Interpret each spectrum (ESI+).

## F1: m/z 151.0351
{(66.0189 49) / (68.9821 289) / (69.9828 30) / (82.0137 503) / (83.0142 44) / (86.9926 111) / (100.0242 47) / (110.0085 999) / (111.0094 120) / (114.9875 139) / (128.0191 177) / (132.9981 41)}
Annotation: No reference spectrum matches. Formula candidates: C3H7N2O5+ (37% of fragment height). tR 63 s.

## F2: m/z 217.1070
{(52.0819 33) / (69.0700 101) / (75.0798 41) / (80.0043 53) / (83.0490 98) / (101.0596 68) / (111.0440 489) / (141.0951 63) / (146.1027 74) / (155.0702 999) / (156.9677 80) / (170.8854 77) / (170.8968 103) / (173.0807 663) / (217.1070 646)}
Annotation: [M+H]+ of C10H16O5; a weak lead is Lactone G (AA-DEG), O=C1CCCCC(=O)OCCOCCO1 or something close to it. (p = 0.65). tR 67 s.
Assigned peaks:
- 217.1070 = C10H17O5+ (precursor)
- 173.0807 = C8H13O4+ loss of C2H4O
- 155.0702 = C8H11O3+ loss of C2H6O2
- 111.0440 = C6H7O2+
- 101.0596 = C5H9O2+
- 83.0490 = C5H7O+
- 75.0798 = C4H11O+
- 69.0700 = C5H9+
Chance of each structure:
- Lactone G (AA-DEG), O=C1CCCCC(=O)OCCOCCO1 as [M+H]+ 33%
- bis(2-hydroxyethyl) hexanedioate, O=C(CCCCC(=O)OCCO)OCCO as [M+H-H2O]+ 7%
- 6-[2-(2-hydroxyethoxy)ethoxy]-6-oxohexanoic acid, O=C(O)CCCCC(=O)OCCOCCO as [M+H-H2O]+ 6%
- none of these 54%

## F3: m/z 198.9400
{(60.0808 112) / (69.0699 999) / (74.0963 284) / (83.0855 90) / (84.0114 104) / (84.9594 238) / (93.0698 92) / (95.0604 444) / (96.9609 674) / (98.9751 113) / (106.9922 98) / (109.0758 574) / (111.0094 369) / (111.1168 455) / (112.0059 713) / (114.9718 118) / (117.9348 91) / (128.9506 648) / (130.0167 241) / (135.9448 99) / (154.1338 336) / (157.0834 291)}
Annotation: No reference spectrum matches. No formula scored well. tR 65 s.

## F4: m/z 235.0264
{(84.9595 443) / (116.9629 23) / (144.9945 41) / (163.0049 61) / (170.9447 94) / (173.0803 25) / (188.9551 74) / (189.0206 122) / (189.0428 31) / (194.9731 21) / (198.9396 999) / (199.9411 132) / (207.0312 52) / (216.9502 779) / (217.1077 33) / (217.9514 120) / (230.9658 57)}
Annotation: Probably not a sample metabolite as such: iron adduct ion, FeC7H15O5+. A better scan would help confirm this. (p = 0.88). tR 59 s.

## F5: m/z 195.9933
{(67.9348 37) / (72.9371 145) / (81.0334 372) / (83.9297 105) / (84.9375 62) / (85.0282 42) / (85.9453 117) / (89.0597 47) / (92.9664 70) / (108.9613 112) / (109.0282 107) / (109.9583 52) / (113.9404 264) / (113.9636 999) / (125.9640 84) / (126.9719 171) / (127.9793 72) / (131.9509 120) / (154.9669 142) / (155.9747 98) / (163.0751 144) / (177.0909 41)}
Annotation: Likely inorganic or metal-containing ion. (p = 0.80). tR 50 s.

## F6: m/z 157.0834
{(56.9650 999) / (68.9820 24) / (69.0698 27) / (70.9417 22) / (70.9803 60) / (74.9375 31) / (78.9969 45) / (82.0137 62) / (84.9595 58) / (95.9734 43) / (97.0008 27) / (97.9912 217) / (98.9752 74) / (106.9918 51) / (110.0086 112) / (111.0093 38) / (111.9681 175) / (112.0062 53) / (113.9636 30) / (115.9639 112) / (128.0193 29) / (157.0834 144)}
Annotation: Ion formula C6H14NaO3+; adduct and structure open. Another ion of the same compound would help confirm this. Some main peaks are unassigned, so the spectrum may be mixed. tR 57 s.

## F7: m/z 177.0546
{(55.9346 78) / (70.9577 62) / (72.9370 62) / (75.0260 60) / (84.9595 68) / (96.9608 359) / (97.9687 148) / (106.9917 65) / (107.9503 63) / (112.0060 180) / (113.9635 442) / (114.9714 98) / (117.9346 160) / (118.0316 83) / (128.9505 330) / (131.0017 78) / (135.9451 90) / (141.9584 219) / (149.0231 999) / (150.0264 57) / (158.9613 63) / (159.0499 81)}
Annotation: [M+H-H2O]+ of C10H10O4; best candidate, uncertain: Monoethyl phthalate, CCOC(=O)c1ccccc1C(=O)O. Some main peaks are unassigned, so the spectrum may be mixed. tR 57 s.

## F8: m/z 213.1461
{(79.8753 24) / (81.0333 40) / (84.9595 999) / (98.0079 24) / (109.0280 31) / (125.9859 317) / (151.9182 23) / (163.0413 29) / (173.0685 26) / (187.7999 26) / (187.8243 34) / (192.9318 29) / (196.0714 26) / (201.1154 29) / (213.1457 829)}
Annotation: Likely inorganic or metal-containing ion. A better scan would help confirm this. (p = 0.78). tR 66 s.

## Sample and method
Organisms in the study include: Aspergillaceae sp., Meruliaceae sp.
MS platform: Q Exactive Plus
Preparation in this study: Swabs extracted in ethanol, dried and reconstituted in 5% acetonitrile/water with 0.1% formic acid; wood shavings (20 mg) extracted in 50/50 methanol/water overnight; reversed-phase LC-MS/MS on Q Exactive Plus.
Extract: 50/50 methanol/water
Material: unwetted wood shavings
Study: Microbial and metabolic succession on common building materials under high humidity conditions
Tags: metabolomics, built environment, wood
Repository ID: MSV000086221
